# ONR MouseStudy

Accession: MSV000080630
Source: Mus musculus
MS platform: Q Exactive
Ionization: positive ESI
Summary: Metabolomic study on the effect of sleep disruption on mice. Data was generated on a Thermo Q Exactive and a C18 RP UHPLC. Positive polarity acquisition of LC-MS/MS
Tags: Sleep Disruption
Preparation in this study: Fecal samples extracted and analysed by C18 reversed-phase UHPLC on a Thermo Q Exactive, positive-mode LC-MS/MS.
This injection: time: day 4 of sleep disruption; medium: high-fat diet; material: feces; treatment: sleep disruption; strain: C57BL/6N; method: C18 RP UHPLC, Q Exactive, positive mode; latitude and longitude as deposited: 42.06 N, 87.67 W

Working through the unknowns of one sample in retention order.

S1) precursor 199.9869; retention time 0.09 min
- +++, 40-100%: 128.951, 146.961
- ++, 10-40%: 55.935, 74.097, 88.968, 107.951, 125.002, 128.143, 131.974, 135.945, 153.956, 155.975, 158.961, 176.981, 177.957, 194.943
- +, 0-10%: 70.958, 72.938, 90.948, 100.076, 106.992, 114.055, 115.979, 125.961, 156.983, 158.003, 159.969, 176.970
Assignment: Likely inorganic or metal-containing ion.

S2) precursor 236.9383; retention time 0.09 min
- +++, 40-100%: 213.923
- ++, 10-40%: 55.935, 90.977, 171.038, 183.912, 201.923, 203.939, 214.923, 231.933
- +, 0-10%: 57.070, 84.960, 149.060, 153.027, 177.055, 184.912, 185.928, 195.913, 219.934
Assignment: Likely inorganic or metal-containing ion.

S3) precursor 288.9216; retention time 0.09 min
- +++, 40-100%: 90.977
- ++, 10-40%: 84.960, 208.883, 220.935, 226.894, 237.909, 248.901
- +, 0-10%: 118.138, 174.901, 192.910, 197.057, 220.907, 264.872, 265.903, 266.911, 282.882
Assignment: Likely inorganic or metal-containing ion.

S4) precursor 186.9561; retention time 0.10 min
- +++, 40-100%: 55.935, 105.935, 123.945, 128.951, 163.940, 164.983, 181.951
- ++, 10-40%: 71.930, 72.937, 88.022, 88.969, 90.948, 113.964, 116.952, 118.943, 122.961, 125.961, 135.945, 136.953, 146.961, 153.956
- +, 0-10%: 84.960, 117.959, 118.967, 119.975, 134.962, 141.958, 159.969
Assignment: Likely inorganic or metal-containing ion.

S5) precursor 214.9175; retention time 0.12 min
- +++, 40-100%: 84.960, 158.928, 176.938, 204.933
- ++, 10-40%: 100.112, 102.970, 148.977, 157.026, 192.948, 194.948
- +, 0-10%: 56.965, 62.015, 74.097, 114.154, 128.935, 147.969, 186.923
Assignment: Likely inorganic or metal-containing ion.

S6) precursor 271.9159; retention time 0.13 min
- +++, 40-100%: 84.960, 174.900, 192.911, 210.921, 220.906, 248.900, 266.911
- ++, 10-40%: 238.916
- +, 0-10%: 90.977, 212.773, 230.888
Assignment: Likely inorganic or metal-containing ion.

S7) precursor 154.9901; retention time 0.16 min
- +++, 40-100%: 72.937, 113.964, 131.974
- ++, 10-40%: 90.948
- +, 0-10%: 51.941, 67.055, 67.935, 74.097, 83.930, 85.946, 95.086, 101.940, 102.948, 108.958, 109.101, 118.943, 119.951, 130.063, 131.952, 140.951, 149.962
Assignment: Likely inorganic or metal-containing ion.

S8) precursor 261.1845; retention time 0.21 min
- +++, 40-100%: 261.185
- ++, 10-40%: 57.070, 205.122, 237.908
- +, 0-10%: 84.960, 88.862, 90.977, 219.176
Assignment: Tentative composition C17H25O2+. This scan alone may not settle the call.
Peak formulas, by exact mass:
57.070: C4H9+
205.122: C13H17O2+
219.176: C15H23O+
261.185: C17H25O2+ (precursor)

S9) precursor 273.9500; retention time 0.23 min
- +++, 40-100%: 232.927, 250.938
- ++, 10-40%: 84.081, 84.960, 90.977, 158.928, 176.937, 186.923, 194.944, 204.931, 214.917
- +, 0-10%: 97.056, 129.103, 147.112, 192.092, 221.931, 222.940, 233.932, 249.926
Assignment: Likely inorganic or metal-containing ion.

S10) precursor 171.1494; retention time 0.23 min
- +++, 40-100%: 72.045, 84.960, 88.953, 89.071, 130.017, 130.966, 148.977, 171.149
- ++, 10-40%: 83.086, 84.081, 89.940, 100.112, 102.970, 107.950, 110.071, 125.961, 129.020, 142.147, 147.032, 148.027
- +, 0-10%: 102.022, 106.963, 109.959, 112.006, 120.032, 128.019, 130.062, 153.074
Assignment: Tentative composition C9H19N2O+. Some main peaks are unassigned, so the spectrum may be mixed.

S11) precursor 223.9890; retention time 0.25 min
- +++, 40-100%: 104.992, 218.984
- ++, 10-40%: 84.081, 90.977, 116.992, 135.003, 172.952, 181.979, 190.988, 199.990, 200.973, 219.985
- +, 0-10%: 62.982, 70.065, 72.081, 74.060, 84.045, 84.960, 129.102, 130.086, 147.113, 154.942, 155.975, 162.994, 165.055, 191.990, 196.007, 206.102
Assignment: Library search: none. No confident formula. Mass differences fit C2H2O to 181.979.

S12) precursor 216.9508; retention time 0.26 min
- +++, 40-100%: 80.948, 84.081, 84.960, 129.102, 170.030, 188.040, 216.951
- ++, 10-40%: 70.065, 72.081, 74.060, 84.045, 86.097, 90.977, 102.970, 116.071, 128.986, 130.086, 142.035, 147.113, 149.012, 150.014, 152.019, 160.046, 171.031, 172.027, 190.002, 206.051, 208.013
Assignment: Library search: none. No confident formula.

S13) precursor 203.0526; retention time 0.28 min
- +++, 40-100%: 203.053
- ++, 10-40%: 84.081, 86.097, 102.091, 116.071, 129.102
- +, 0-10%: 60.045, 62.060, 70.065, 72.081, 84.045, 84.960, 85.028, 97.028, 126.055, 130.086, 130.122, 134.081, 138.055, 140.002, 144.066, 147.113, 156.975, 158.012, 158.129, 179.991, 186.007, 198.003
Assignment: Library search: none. No confident formula. Small ions: 84.045 C4H6NO+, 60.045 C2H6NO+. Possible markers: 84.045 (glutamate or glutamine fragment).

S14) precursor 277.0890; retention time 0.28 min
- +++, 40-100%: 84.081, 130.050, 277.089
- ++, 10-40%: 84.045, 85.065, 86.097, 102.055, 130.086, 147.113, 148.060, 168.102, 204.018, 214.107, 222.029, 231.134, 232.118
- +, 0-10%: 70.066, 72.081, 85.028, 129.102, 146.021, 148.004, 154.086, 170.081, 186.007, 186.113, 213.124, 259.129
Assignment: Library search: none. No confident formula. Small ions: 130.050 C5H8NO3+, 102.055 C4H8NO2+, 86.097 C5H12N+, 85.028 C4H5O2+, 84.081 C5H10N+, 84.045 C4H6NO+, 72.081 C4H10N+, 70.066 C4H8N+. Possible markers: 86.097 (leucine or isoleucine immonium), 84.081 (lysine or pipecolate immonium), 84.045 (glutamate or glutamine fragment).

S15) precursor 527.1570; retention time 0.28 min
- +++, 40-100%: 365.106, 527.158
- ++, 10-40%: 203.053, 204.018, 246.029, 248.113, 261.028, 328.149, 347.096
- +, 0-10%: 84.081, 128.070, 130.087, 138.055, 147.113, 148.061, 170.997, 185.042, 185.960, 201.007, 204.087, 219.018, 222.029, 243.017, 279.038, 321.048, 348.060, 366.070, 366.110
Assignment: Likely formula C18H32O16 ([M+Na]+, ion C18H32NaO16+). Likely class: Organooxygen compounds.
Peak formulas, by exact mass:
185.042: C6H10NaO5+
203.053: C6H12NaO6+
347.096: C12H20NaO10+
365.106: C12H22NaO11+
527.158: C18H32NaO16+ (precursor)

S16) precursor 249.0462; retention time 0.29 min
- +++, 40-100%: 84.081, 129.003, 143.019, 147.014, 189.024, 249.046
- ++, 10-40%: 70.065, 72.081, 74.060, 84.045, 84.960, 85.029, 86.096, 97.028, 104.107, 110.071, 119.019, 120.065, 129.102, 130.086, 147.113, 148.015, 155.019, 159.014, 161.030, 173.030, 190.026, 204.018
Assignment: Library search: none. Ranked ion formulas (unconfirmed): C6H9N4O7+ (62% of fragment height). Mass differences fit C2H4O2 to 189.024.

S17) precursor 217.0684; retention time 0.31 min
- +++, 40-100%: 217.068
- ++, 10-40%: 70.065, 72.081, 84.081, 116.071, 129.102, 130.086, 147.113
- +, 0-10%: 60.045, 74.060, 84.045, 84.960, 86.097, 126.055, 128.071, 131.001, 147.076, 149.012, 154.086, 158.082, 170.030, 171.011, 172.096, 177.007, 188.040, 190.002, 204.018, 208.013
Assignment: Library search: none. No confident formula. Small ions: 147.076 C5H11N2O3+, 84.045 C4H6NO+, 74.060 C3H8NO+, 70.065 C4H8N+, 60.045 C2H6NO+. Possible markers: 84.045 (glutamate or glutamine fragment), 70.065 (proline immonium).

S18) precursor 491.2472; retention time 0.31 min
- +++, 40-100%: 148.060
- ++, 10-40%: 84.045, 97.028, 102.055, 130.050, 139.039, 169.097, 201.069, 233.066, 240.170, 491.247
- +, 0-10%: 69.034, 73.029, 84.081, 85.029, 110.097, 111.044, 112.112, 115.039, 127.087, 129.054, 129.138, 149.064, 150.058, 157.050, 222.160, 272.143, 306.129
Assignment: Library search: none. No confident formula. Small ions: 130.050 C5H8NO3+, 129.138 C7H17N2+, 102.055 C4H8NO2+, 85.029 C4H5O2+, 84.081 C5H10N+, 84.045 C4H6NO+. Possible markers: 84.045 (glutamate or glutamine fragment).

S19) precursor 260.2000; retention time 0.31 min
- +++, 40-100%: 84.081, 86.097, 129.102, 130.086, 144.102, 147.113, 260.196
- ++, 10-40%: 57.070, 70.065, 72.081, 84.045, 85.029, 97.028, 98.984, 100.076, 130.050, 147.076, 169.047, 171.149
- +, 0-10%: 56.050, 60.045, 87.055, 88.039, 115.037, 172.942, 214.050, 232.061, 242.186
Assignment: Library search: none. No confident formula. Small ions: 86.097 C5H12N+, 84.081 C5H10N+, 84.045 C4H6NO+, 72.081 C4H10N+, 70.065 C4H8N+, 60.045 C2H6NO+, 57.070 C4H9+, 56.050 C3H6N+. Possible markers: 86.097 (leucine or isoleucine immonium), 84.081 (lysine or pipecolate immonium), 84.045 (glutamate or glutamine fragment).
